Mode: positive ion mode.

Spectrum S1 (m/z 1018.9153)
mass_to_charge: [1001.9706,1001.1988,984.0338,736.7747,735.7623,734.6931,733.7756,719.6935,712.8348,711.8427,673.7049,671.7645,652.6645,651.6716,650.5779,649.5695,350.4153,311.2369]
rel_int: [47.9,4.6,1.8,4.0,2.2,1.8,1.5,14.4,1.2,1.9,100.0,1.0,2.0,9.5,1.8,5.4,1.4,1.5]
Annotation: Best ion formula, uncertain: C67H120NO5+. This scan alone may not settle the call. Retention time: 73.2 min.

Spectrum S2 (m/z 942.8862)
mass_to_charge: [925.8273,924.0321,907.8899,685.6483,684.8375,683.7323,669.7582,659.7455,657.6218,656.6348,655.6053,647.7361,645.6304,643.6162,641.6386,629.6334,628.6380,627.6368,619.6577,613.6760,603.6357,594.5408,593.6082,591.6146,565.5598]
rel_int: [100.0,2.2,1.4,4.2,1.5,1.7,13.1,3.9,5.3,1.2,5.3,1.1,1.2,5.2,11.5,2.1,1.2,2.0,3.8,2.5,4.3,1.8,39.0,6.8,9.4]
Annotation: Best ion formula, uncertain: C61H116NO5+. This scan alone may not settle the call. Some main peaks are unassigned, so the spectrum may be mixed. Retention time: 73.3 min.

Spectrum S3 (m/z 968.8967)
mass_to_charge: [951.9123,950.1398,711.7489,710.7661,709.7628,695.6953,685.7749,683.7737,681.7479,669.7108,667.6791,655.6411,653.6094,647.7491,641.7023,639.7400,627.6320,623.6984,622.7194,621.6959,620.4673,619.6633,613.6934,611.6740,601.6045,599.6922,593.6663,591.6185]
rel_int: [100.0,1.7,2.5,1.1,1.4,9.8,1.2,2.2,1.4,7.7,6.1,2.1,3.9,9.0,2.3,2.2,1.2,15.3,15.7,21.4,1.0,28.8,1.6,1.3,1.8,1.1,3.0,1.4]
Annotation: Best ion formula, uncertain: C63H118NO5+. This scan alone may not settle the call. Some main peaks are unassigned, so the spectrum may be mixed. Retention time: 73.3 min.

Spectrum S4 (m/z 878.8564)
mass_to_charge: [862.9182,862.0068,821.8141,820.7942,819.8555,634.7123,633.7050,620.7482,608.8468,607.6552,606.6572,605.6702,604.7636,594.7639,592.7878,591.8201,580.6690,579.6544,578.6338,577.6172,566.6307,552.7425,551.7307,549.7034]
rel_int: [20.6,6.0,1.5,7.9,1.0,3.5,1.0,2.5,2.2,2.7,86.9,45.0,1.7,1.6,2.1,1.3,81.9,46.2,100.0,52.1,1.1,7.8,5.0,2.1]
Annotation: Best ion formula, uncertain: C56H112NO5+. This scan alone may not settle the call. Retention time: 73.4 min.

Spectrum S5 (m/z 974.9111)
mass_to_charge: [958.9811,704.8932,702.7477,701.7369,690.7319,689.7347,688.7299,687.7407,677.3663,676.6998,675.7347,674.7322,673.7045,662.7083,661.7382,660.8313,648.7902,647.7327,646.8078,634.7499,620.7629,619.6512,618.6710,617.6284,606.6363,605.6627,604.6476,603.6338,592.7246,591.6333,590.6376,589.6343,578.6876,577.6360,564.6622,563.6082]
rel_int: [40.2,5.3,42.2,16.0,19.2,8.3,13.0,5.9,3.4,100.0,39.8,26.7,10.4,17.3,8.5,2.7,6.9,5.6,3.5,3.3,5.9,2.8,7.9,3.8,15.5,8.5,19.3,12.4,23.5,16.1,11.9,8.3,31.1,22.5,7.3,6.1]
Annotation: Best ion formula, uncertain: C62H120NO6+. Retention time: 73.4 min.

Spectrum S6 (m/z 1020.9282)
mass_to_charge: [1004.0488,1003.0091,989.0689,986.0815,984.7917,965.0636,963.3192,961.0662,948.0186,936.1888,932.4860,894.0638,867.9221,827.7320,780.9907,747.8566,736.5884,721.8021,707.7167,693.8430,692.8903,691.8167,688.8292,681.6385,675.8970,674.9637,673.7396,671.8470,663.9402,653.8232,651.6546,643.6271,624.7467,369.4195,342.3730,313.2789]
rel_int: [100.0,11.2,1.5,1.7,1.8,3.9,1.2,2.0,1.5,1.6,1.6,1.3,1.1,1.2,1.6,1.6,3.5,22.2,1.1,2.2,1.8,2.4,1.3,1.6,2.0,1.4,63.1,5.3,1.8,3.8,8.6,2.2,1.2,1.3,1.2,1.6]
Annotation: Best ion formula, uncertain: C67H122NO5+. This scan alone may not settle the call. Retention time: 73.4 min.

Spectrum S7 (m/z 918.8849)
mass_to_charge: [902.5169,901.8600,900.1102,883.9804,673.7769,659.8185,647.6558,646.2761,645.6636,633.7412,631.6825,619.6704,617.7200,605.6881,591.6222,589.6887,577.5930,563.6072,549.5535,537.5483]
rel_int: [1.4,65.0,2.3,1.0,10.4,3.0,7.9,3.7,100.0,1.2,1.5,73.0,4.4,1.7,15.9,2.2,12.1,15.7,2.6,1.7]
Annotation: Best ion formula, uncertain: C59H116NO5+. This scan alone may not settle the call. Retention time: 73.4 min.

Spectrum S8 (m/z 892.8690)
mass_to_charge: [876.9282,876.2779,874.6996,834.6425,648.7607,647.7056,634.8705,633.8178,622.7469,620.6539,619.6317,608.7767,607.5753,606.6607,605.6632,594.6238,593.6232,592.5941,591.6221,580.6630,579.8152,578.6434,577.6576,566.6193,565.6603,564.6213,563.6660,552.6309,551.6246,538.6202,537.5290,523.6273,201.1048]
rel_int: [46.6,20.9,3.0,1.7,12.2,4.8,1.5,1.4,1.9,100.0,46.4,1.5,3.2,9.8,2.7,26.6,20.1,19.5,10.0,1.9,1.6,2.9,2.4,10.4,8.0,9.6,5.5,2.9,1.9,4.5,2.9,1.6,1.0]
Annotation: Best ion formula, uncertain: C57H114NO5+. Retention time: 73.5 min.

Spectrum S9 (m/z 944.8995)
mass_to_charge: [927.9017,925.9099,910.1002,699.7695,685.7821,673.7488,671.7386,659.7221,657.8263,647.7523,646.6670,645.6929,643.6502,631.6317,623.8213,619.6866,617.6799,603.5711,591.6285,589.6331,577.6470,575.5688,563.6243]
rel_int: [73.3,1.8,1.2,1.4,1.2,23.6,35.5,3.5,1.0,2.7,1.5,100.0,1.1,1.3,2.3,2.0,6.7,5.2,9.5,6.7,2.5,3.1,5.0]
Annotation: Best ion formula, uncertain: C61H118NO5+. This scan alone may not settle the call. Retention time: 73.5 min.
Fragment ions: m/z 927.9017 C61H117NO4+• | m/z 645.6929 C45H89O+ | m/z 603.5711 C40H75O3+

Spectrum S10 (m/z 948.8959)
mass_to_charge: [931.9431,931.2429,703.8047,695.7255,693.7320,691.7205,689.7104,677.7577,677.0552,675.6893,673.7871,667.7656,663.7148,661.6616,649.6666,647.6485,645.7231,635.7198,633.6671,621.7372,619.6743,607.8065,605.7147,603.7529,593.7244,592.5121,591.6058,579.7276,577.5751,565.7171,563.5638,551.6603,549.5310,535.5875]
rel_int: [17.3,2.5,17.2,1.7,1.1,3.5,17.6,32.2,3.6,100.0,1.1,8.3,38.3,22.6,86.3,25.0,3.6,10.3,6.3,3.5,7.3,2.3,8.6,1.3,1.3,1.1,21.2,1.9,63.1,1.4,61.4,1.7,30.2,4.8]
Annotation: Composition C60H118NO6+; not identified further. Retention time: 73.5 min.

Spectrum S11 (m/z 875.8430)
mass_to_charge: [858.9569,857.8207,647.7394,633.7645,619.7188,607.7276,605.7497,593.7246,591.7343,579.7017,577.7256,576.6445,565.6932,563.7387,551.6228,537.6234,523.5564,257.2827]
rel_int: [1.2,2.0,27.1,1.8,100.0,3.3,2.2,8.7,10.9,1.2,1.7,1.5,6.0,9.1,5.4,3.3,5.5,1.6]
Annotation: Composition C57H111O5+; not identified further. This scan alone may not settle the call. Retention time: 73.6 min.

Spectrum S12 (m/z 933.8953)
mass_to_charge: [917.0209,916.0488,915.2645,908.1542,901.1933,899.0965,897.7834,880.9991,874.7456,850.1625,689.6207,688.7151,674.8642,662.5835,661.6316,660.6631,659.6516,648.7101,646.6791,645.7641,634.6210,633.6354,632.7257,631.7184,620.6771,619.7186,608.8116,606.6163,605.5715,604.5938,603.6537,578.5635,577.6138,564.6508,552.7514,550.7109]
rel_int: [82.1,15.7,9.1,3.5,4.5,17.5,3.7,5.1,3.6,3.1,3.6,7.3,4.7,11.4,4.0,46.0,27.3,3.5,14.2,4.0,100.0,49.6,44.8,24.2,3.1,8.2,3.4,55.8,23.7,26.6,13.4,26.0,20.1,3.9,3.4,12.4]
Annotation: Best ion formula, uncertain: C59H117N2O5+. This scan alone may not settle the call. Retention time: 73.6 min.

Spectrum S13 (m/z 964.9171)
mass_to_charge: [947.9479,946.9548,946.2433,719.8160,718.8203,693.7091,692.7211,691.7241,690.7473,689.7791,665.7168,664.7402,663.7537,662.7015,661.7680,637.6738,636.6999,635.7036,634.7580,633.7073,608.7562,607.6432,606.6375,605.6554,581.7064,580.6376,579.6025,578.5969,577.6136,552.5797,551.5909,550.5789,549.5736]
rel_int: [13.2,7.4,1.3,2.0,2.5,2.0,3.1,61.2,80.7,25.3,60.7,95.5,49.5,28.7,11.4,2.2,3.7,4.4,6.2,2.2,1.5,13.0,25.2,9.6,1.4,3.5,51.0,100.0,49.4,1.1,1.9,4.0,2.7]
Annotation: Best ion formula, uncertain: C61H120NO6+. What was isolated is the M+2 isotope of that ion. Retention time: 73.7 min.

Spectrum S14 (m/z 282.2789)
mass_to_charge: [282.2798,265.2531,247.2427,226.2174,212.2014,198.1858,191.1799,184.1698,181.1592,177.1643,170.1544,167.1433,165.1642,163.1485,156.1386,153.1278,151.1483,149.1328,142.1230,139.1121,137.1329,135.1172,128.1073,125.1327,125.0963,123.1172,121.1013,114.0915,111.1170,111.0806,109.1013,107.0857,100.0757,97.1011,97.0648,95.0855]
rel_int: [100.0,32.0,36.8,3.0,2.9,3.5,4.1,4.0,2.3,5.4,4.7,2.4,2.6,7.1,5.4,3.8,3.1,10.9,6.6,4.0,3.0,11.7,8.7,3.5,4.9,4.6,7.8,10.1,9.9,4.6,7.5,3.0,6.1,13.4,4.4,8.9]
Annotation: A weak lead: FA 18:1 amide, C18H35NO, [M+H]+. Retention time: 73.7 min.
Fragment ions: m/z 282.2798 C18H36NO+ (precursor) | m/z 265.2531 C18H33O+ (NH3 lost) | m/z 247.2427 C18H31+ (H2O + NH3 lost) | m/z 226.2174 C14H28NO+ (C4H8 lost) | m/z 212.2014 C13H26NO+ (C5H10 lost) | m/z 198.1858 C12H24NO+ (C6H12 lost) | m/z 184.1698 C11H22NO+ (C7H14 lost) | m/z 181.1592 C12H21O+ | m/z 170.1544 C10H20NO+ | m/z 167.1433 C11H19O+ | m/z 165.1642 C12H21+ | m/z 156.1386 C9H18NO+ | m/z 153.1278 C10H17O+ | m/z 151.1483 C11H19+ | m/z 149.1328 C11H17+ | m/z 142.1230 C8H16NO+ | m/z 139.1121 C9H15O+ | m/z 137.1329 C10H17+ | m/z 135.1172 C10H15+ | m/z 128.1073 C7H14NO+ | m/z 125.1327 C9H17+ | m/z 125.0963 C8H13O+ | m/z 123.1172 C9H15+ | m/z 121.1013 C9H13+ | m/z 114.0915 C6H12NO+ | m/z 111.1170 C8H15+ | m/z 111.0806 C7H11O+ | m/z 109.1013 C8H13+ | m/z 107.0857 C8H11+ | m/z 100.0757 C5H10NO+ | m/z 97.1011 C7H13+ | m/z 97.0648 C6H9O+ | m/z 95.0855 C7H11+

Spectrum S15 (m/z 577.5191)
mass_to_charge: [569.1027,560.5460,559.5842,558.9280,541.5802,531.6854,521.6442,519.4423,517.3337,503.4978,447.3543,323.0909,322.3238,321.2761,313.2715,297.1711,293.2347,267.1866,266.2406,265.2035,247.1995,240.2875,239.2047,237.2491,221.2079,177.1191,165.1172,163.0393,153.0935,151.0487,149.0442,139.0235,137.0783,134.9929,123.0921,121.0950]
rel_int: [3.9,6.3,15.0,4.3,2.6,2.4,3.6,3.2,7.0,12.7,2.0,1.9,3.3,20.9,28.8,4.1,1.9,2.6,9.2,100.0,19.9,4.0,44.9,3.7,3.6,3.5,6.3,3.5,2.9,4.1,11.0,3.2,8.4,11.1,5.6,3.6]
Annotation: Best ion formula, uncertain: C37H69O4+. This scan alone may not settle the call. Retention time: 73.7 min.

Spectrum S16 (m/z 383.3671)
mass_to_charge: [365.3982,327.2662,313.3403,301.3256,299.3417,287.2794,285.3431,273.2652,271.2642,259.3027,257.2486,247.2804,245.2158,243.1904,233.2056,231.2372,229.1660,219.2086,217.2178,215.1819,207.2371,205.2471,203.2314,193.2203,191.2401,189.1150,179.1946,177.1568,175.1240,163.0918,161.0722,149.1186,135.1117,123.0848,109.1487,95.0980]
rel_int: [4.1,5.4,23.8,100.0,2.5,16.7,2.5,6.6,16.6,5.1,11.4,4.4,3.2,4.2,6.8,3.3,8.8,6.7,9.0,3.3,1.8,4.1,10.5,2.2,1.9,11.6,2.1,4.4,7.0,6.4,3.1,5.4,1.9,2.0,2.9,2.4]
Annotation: Composition C28H47+; not identified further. This scan alone may not settle the call. Some main peaks are unassigned, so the spectrum may be mixed. Retention time: 73.7 min.

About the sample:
Species: Homo sapiens
Instrument: LTQ Orbitrap Velos
Run details: time: 12 hours; treatment: mock infection; material: Calu-3 2B4 cells; method: lipidomics, positive mode
Data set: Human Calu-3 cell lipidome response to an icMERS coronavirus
